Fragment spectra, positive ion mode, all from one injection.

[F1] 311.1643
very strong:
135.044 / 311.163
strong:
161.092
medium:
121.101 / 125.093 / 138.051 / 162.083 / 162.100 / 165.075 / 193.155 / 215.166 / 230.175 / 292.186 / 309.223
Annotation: [M+H]+ of C20H22O3; best candidate, uncertain: Avobenzone, COc1ccc(C(=O)CC(=O)c2ccc(C(C)(C)C)cc2)cc1. Likely class: Linear 1,3-diarylpropanoids. Estimated probability 0.57. Elutes at 6.1 min.
Peak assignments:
- 121.101 = C9H13+
- 135.044 = C8H7O2+
- 311.163 = C20H23O3+ (precursor)
Ranked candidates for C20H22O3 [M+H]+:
- Avobenzone, COc1ccc(C(=O)CC(=O)c2ccc(C(C)(C)C)cc2)cc1: 57%
- something else: 43%

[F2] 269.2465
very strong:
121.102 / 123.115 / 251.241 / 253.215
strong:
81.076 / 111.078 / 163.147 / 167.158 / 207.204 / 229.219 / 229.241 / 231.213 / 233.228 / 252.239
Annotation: Best ion formula, uncertain: C17H33O2+. Much of the strong signal is not assigned to this ion. Elutes at 6.1 min.

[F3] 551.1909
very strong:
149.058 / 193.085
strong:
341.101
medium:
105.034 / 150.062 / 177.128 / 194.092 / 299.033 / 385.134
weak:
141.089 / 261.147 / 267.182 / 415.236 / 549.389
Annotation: Best ion formula, uncertain: C30H31O10+. This ion alone may not settle the call. Much of the strong signal is not assigned to this ion. Elutes at 6.1 min.

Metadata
Species: Homo sapiens
MS platform: maXis
Preparation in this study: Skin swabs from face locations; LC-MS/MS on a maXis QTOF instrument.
Material: facial skin swab
Treatment: no cleanser (washout, water only)
Time: end of washout, week 4
Data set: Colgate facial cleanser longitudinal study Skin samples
Keywords: Facial cleanser, skin, temporal
